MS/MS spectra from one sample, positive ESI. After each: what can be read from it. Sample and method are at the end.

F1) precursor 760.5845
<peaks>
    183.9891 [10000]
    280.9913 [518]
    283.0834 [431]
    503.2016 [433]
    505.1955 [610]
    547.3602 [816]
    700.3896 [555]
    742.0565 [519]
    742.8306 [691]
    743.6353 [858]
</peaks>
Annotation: Ion formula probably C42H83NO8P+. This scan alone may not settle the call. Elutes at 5068 s.

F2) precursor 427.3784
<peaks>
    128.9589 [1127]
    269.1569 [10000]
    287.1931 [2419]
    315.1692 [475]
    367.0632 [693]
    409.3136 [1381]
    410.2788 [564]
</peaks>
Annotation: Composition C26H51O4+; not identified further. This scan alone may not settle the call. Some main peaks are unassigned, so the spectrum may be mixed. Elutes at 5016 s.

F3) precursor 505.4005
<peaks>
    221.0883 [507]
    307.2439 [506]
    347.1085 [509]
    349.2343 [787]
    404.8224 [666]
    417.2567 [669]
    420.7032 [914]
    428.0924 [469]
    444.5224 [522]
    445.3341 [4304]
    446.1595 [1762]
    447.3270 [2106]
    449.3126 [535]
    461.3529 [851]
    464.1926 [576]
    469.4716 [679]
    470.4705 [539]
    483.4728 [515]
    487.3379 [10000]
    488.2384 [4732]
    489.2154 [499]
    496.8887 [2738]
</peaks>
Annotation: Ion formula probably C30H53N2O4+. This scan alone may not settle the call. Elutes at 4992 s.

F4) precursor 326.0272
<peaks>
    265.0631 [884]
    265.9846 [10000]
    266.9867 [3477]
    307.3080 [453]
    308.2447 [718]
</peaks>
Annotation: Likely inorganic or metal-containing ion. This scan alone may not settle the call. Elutes at 5010 s.

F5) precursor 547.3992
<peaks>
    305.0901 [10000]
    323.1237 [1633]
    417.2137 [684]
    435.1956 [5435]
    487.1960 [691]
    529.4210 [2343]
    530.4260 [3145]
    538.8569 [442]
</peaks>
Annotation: Composition C33H55O6+; not identified further. This scan alone may not settle the call. Some main peaks are unassigned, so the spectrum may be mixed. Elutes at 5001 s.

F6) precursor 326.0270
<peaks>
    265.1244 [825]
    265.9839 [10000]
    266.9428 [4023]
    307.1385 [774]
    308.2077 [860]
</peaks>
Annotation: Likely inorganic or metal-containing ion. This scan alone may not settle the call. Elutes at 5074 s.

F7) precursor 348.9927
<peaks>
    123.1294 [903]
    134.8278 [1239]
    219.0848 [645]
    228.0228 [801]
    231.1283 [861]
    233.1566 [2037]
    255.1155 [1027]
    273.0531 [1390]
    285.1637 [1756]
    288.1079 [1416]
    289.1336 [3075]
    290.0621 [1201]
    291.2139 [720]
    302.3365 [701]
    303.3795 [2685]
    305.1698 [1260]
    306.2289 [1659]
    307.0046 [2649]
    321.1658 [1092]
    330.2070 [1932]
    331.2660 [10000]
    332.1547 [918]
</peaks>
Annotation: Likely inorganic or metal-containing ion. This scan alone may not settle the call. Elutes at 5027 s.

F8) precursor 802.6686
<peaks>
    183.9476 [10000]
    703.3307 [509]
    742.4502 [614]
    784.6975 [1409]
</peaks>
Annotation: Ion formula probably C46H93NO7P+. This scan alone may not settle the call. Some main peaks are unassigned, so the spectrum may be mixed. Elutes at 5076 s.

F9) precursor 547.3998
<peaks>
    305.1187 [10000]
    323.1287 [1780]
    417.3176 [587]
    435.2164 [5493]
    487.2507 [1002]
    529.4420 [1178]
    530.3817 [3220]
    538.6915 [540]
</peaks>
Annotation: Composition C33H55O6+; not identified further. This scan alone may not settle the call. Some main peaks are unassigned, so the spectrum may be mixed. Elutes at 5065 s.

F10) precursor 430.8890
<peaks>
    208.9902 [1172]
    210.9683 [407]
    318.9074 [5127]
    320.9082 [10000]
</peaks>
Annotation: Ranked ion formulas (unconfirmed): C8H9BrNaO12S+, score 0.75. The first would be C8H9BrO12S as [M+Na]+. Assuming C8H9BrNaO12S+: peaks explained: 320.9082 C5H6BrO11+, 318.9074 C7H5BrNaO8+, 208.9902 C3H6NaO9+. Elutes at 5035 s.

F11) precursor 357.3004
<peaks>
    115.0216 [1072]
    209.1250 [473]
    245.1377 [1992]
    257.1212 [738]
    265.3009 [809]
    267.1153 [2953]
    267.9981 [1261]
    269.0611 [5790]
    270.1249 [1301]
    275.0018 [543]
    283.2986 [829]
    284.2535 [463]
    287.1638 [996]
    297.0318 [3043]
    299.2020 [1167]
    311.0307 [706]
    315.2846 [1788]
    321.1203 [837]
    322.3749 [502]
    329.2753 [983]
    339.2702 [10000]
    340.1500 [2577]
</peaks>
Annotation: Ion formula probably C21H41O4+. This scan alone may not settle the call. Some main peaks are unassigned, so the spectrum may be mixed. Elutes at 5069 s.

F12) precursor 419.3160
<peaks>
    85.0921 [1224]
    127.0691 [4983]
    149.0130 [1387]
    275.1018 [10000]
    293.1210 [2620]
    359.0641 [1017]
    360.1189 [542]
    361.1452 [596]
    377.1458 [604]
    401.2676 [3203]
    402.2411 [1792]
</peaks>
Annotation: Ion formula probably C26H43O4+. This scan alone may not settle the call. Some main peaks are unassigned, so the spectrum may be mixed. Elutes at 5060 s.

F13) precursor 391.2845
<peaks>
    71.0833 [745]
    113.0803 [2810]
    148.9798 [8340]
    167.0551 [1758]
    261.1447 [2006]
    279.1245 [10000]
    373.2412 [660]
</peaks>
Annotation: Ion formula probably C24H39O4+. This scan alone may not settle the call. Some main peaks are unassigned, so the spectrum may be mixed. Elutes at 5072 s.

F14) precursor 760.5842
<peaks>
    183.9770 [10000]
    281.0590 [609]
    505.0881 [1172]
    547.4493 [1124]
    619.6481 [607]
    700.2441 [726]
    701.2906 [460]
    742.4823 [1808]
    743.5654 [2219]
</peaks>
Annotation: Ion formula probably C42H83NO8P+. Likely class: Glycerophospholipids. Elutes at 5003 s.
Annotated peaks: m/z 547.4493 C31H64O5P+

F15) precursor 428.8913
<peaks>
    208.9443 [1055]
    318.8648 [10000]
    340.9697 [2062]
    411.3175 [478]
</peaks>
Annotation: Composition C9H16Cl6O4P+; not identified further. This scan alone may not settle the call. Elutes at 5005 s.

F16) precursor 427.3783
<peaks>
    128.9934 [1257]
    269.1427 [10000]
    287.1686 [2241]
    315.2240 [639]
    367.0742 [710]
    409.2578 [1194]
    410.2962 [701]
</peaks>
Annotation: Composition C26H51O4+; not identified further. This scan alone may not settle the call. Some main peaks are unassigned, so the spectrum may be mixed. Elutes at 5081 s.

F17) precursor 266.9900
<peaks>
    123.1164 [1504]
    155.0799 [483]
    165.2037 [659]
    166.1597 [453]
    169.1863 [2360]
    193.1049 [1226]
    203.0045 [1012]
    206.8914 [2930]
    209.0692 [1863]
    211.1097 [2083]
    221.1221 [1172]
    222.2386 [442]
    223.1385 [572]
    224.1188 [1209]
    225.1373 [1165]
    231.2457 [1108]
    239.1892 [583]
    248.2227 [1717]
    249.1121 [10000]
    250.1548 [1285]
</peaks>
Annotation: Likely inorganic or metal-containing ion. This scan alone may not settle the call. Elutes at 5032 s.

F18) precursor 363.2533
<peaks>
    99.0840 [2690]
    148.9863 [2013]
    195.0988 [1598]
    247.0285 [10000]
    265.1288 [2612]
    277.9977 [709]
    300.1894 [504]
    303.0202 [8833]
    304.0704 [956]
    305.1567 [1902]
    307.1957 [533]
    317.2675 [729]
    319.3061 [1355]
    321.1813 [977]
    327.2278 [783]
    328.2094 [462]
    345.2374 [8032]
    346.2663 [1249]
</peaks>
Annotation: Ion formula probably C22H35O4+. Some main peaks are unassigned, so the spectrum may be mixed. Elutes at 5006 s.

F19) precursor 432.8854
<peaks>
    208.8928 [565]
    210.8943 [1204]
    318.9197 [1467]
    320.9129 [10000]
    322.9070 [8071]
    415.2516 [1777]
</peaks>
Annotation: Likely inorganic or metal-containing ion. This scan alone may not settle the call. Elutes at 5039 s.

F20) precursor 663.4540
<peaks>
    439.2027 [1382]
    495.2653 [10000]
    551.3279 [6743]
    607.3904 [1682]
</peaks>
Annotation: Likely Tris(2,4-di-tert-butylphenyl)phosphate, CC(C)(C)c1ccc(OP(=O)(Oc2ccc(C(C)(C)C)cc2C(C)(C)C)Oc2ccc(C(C)(C)C)cc2C(C)(C)C)c(C(C)(C)C)c1 (C42H63O4P, [M+H]+). Likely class: Organic phosphoric acids and derivatives. Elutes at 5031 s.
Structure candidates for C42H63O4P [M+H]+, most likely first: 0.80 Tris(2,4-di-tert-butylphenyl)phosphate, CC(C)(C)c1ccc(OP(=O)(Oc2ccc(C(C)(C)C)cc2C(C)(C)C)Oc2ccc(C(C)(C)C)cc2C(C)(C)C)c(C(C)(C)C)c1 | 0.04 tris(3,5-ditert-butylphenyl) phosphate, CC(C)(C)c1cc(OP(=O)(Oc2cc(C(C)(C)C)cc(C(C)(C)C)c2)Oc2cc(C(C)(C)C)cc(C(C)(C)C)c2)cc(C(C)(C)C)c1 | 0.16 other
Annotated peaks: m/z 439.2027 C26H32O4P+ | m/z 495.2653 C30H40O4P+ | m/z 551.3279 C34H48O4P+ | m/z 607.3904 C38H56O4P+ (loss of C4H8)

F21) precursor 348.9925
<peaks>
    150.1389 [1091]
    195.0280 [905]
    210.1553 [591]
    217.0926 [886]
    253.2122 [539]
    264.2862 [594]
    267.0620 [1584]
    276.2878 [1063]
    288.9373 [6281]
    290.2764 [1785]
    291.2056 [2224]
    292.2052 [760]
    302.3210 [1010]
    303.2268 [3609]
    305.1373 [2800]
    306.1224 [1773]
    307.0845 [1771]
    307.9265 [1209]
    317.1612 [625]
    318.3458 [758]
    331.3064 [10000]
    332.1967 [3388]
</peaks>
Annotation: Likely inorganic or metal-containing ion. This scan alone may not settle the call. Elutes at 5092 s.

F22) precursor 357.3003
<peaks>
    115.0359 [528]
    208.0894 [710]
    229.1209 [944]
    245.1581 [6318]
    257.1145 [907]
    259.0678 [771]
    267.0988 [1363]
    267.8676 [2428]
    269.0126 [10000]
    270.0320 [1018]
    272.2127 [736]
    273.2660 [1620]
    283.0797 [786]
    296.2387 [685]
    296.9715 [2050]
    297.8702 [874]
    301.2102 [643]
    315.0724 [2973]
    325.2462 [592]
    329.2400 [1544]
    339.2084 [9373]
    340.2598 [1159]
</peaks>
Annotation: Ion formula probably C21H41O4+. This scan alone may not settle the call. Some main peaks are unassigned, so the spectrum may be mixed. Elutes at 4993 s.

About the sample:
Species: Homo sapiens
Mass spectrometer: LTQ Orbitrap Velos
This injection: treatment: mock infection; method: lipidomics LC-MS/MS, positive mode, C18 column, LTQ Orbitrap Velos; strain: Calu-3; time: 0 h; material: cultured lung cells, lipid extract; extract: MPLEx chloroform/methanol, organic phase (lipids)
Title: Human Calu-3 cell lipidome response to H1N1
